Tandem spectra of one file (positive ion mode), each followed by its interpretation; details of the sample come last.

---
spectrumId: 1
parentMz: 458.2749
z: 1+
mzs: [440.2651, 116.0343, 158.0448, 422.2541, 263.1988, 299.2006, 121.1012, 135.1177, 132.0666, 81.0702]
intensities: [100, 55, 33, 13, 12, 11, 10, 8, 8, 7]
ann: ["C23H38NO7+", "C4H6NO3+", "C6H8NO4+", "C23H36NO6+", null, "C20H27O2+", "C9H13+", "C10H15+", "C5H10NO3+", "C6H9+"]
Result: Best ion formula, uncertain: C23H40NO8+. Confidence 0.86. tR 519 s. CE 32.

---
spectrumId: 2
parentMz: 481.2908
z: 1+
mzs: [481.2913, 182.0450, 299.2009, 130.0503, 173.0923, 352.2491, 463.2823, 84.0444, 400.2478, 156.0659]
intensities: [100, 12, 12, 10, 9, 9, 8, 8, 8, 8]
ann: ["C25H41N2O7+ precursor", "C8H8NO4+", "C20H27O2+", "C5H8NO3+", "C7H13N2O3+", "C20H34NO4+", "C25H39N2O6+", "C4H6NO+", "C24H34NO4+", "C7H10NO3+"]
Result: Best ion formula, uncertain: C25H41N2O7+. Confidence 0.76. tR 519 s. CE 32.

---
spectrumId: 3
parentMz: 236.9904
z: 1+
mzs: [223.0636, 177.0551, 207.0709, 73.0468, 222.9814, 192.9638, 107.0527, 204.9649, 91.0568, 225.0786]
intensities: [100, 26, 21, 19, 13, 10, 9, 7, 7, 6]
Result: Reads as siloxane background ion. Confidence 0.95. The spectrum may be mixed. tR 519 s. CE 32.

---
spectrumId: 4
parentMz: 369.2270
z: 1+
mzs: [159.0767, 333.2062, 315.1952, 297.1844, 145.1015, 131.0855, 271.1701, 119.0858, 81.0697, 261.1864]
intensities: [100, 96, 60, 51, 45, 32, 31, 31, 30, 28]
ann: [null, "C20H29O4+", "C20H27O3+", "C20H25O2+", "C11H13+", "C10H11+", "C18H23O2+", "C9H11+", "C6H9+", null]
Result: Likely formula C20H32O6 ([M+H]+, ion C20H33O6+). Confidence 0.74. tR 519 s. CE 32.

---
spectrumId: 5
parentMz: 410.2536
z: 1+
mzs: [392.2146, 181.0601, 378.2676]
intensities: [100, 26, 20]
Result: Composition C22H36NO6+; not identified further. This scan alone may not settle the call. The spectrum may be mixed. tR 520 s. CE 32.

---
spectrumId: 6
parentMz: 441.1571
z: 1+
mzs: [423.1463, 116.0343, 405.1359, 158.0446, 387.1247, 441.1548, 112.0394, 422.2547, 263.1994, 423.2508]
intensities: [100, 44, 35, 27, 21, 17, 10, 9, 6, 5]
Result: Losses from the precursor: H2O to 423.1463, 2 H2O to 405.1359, 3 H2O to 387.1247. Fragments with one fitting formula: 116.0343 C4H6NO3+, 112.0394 C5H6NO2+. Ranked ion formulas (unconfirmed): C22H22FN4O5+ 0.21. tR 520 s. CE 32.

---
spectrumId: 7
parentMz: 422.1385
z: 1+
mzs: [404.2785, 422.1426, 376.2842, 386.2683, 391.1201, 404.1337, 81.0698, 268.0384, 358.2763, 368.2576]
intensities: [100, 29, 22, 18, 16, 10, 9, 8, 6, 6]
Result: Fragments with one fitting formula: 81.0698 C6H9+. The spectrum may be mixed. tR 520 s. CE 32.

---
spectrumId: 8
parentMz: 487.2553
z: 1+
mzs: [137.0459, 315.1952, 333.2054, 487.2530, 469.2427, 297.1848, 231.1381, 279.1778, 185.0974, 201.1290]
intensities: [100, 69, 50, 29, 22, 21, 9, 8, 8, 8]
ann: ["C5H5N4O+", "C20H27O3+", "C20H29O4+", "C25H35N4O6+ precursor", null, "C20H25O2+", "C15H19O2+", null, null, null]
Result: Likely formula C25H34N4O6 ([M+H]+, ion C25H35N4O6+). This scan alone may not settle the call. Confidence 0.75. tR 520 s. CE 32.

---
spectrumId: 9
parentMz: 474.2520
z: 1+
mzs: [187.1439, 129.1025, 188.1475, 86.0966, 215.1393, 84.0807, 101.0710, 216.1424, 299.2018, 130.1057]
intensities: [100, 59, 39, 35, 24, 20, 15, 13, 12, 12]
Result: Composition C23H40NO7S+; not identified further. This scan alone may not settle the call. Much of the strong signal is not assigned to this ion. tR 520 s. CE 32.

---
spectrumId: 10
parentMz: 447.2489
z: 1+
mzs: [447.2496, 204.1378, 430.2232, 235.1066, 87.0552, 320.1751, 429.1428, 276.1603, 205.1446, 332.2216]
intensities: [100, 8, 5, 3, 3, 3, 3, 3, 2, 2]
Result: Best ion formula, uncertain: C24H35N2O6+. tR 520 s. CE 32.

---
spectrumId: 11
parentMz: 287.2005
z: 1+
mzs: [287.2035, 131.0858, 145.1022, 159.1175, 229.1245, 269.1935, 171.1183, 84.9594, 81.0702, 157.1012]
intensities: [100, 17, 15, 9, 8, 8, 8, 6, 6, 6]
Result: Fragments with one fitting formula: 159.1175 C12H15+, 157.1012 C12H13+, 131.0858 C10H11+, 81.0702 C6H9+. tR 520 s. CE 32.

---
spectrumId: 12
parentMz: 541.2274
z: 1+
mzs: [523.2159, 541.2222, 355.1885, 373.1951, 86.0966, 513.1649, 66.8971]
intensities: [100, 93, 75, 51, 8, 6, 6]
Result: Losses from the precursor: H2O to 523.2159. Fragments with one fitting formula: 86.0966 C5H12N+. Ranked ion formulas (unconfirmed): C20H38N4O11P+ 0.21; C25H32F3N4O6+ 0.08. tR 520 s. CE 32.

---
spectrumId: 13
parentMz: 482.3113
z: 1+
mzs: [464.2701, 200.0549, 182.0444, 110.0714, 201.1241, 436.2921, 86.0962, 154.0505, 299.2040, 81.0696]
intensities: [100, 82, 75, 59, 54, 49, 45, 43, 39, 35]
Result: Fragments with one fitting formula: 154.0505 C7H8NO3+, 110.0714 C5H8N3+, 86.0962 C5H12N+, 81.0696 C6H9+. Possible markers: 110.0714 (histidine immonium), 86.0962 (leucine or isoleucine immonium). The spectrum may be mixed. tR 521 s. CE 32.

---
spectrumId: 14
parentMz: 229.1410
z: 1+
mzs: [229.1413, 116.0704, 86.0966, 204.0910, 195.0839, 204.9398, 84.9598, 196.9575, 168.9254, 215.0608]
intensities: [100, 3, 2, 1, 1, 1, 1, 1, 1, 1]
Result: Reads as inorganic or metal-containing ion. This scan alone may not settle the call. Confidence 0.78. tR 521 s. CE 32.

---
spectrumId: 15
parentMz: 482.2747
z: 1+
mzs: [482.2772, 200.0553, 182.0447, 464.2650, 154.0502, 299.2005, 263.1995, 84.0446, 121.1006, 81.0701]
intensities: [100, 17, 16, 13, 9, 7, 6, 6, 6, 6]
ann: ["C25H40NO8+ precursor", "C8H10NO5+", "C8H8NO4+", "C25H38NO7+", "C7H8NO3+", "C20H27O2+", null, "C4H6NO+", "C9H13+", "C6H9+"]
Result: Best ion formula, uncertain: C25H40NO8+. Confidence 0.78. tR 521 s. CE 32.

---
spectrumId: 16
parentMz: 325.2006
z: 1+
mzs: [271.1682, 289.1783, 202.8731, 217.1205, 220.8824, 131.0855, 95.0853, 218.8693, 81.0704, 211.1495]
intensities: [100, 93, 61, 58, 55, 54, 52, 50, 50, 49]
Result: Best ion formula, uncertain: C18H29O5+. tR 522 s. CE 32.

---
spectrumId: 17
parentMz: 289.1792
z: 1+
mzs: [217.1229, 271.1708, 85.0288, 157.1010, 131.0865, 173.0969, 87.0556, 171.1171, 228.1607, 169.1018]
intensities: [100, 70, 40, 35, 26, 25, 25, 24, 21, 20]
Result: Fragments with one fitting formula: 171.1171 C13H15+, 169.1018 C13H13+, 157.1010 C12H13+, 87.0556 C3H7N2O+, 85.0288 C4H5O2+. tR 522 s. CE 32.

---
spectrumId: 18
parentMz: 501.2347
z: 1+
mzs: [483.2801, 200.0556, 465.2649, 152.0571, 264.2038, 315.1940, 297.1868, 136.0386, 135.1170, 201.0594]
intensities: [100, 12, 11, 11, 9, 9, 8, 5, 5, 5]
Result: Fragments with one fitting formula: 135.1170 C10H15+. tR 522 s. CE 32.

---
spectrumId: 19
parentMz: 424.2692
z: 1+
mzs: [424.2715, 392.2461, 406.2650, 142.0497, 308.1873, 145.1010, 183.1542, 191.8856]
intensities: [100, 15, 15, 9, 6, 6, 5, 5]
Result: Composition C23H38NO6+; not identified further. This scan alone may not settle the call. tR 522 s. CE 32.

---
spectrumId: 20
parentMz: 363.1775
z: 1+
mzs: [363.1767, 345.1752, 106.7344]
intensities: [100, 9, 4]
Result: Best ion formula, uncertain: C18H28NaO6+. This scan alone may not settle the call. tR 522 s. CE 32.

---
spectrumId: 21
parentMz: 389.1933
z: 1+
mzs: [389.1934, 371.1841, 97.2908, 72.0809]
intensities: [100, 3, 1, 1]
ann: ["C20H30NaO6+ precursor", "C20H28NaO5+", null, null]
Result: Best ion formula, uncertain: C20H30NaO6+. This scan alone may not settle the call. Confidence 0.87. tR 523 s. CE 32.

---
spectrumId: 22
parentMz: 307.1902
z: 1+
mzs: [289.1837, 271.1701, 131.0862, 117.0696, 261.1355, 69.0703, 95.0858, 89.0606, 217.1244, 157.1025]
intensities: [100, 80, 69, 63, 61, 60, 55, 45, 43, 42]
ann: [null, "C18H23O2+", "C10H11+", "C9H9+", null, "C5H9+", "C7H11+", null, null, null]
Result: Composition C18H27O4+; not identified further. Confidence 0.95. tR 523 s. CE 32.

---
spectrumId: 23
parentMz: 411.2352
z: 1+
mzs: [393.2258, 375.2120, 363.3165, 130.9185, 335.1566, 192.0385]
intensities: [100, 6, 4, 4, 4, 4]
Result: Losses from the precursor: H2O to 393.2258. tR 524 s. CE 32.

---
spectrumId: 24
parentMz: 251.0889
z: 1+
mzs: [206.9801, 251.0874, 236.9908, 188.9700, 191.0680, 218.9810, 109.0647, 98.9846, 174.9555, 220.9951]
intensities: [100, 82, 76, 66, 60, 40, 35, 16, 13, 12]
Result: Losses from the precursor: C2H4O2 to 191.0680. Fragments with one fitting formula: 109.0647 C7H9O+. tR 525 s. CE 32.

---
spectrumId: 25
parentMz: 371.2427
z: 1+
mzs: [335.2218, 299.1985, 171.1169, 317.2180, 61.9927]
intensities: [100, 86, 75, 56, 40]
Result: Composition C20H35O6+; not identified further. tR 525 s. CE 32.

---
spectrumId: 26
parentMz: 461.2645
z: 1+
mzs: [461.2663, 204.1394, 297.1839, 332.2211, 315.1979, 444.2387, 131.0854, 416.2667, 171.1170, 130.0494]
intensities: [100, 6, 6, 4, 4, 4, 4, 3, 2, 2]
ann: ["C25H37N2O6+ precursor", "C13H18NO+", null, "C20H30NO3+", "C23H25N+•", "C25H34NO6+", "C10H11+", "C24H36N2O4+•", "C13H15+", "C5H8NO3+"]
Result: Likely formula C25H36N2O6 ([M+H]+, ion C25H37N2O6+). Confidence 0.74. tR 525 s. CE 32.
Candidates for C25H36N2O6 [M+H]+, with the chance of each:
  Platencin A5, C=C1CC23C=CC(=O)C(C)(CCCC(C)C(=O)NC(CCC(N)=O)C(=O)O)C2CC1CC3O (0.19)
  NC(=O)CCC(NC(=O)CCCC=CCC1C=CC(=O)C1=CC=CCCCCCO)C(=O)O (in silico) (0.03)
  other (0.78)

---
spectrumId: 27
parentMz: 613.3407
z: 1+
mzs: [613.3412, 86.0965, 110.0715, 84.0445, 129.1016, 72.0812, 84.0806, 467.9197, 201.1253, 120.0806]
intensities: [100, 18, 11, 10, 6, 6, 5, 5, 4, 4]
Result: Fragments with one fitting formula: 120.0806 C8H10N+, 110.0715 C5H8N3+, 86.0965 C5H12N+, 84.0806 C5H10N+, 84.0445 C4H6NO+, 72.0812 C4H10N+. Possible markers: 120.0806 (phenylalanine immonium), 110.0715 (histidine immonium), 86.0965 (leucine or isoleucine immonium). tR 525 s. CE 32.

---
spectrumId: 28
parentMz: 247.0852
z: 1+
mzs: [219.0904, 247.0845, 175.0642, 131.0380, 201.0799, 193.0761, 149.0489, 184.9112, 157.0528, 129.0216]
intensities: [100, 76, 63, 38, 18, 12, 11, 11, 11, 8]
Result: Losses from the precursor: CO to 219.0904, CH2O2 to 201.0799. tR 526 s. CE 32.

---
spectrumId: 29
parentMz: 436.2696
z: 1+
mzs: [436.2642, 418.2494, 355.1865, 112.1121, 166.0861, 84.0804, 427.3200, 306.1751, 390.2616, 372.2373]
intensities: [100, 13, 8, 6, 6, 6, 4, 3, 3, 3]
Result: Fragments with one fitting formula: 112.1121 C7H14N+, 84.0804 C5H10N+. Possible markers: 84.0804 (lysine or pipecolate immonium). tR 526 s. CE 32.

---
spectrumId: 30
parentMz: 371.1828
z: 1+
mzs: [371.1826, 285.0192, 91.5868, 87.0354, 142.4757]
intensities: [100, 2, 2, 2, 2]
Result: Composition C20H28NaO5+; not identified further. This ion alone may not settle the call. tR 526 s. CE 32.

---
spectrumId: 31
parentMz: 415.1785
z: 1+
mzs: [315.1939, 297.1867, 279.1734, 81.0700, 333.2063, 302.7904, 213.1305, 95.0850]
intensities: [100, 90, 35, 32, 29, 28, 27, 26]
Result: Composition C20H31O7S+; not identified further. This ion alone may not settle the call. tR 526 s. CE 32.

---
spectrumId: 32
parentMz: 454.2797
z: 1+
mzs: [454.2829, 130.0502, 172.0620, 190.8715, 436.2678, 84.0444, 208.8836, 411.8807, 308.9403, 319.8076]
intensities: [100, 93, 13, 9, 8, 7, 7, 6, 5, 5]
ann: ["C24H40NO7+ precursor", "C5H8NO3+", null, null, null, "C4H6NO+", null, null, null, null]
Result: Best ion formula, uncertain: C24H40NO7+. This scan alone may not settle the call. Confidence 0.75. tR 527 s. CE 32.

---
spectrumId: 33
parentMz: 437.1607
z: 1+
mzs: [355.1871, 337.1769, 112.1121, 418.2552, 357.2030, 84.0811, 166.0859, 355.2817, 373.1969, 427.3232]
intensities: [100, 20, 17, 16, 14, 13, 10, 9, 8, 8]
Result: Losses from the precursor: SO3 to 357.2030. Fragments with one fitting formula: 112.1121 C7H14N+, 84.0811 C5H10N+. tR 527 s. CE 32.

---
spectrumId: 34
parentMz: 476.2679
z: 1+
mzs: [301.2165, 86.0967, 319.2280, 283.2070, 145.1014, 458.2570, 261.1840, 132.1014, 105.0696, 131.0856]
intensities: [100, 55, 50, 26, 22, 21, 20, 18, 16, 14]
ann: ["C20H29O2+", "C5H12N+", "C20H31O3+", null, "C11H13+", "C23H40NO6S+", null, "C6H14NO2+", "C8H9+", "C10H11+"]
Result: Best ion formula, uncertain: C23H42NO7S+. This ion alone may not settle the call. Confidence 0.77. tR 527 s. CE 32.

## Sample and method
Organism: Homo sapiens
MS platform: Thermo Q Exactive HF-X Orbitrap
Study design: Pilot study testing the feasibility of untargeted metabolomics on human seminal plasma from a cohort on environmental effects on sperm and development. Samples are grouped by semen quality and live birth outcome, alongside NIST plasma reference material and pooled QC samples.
Clinical group: normal semen quality
Material: seminal plasma
Birth outcome: Not-live birth
Sample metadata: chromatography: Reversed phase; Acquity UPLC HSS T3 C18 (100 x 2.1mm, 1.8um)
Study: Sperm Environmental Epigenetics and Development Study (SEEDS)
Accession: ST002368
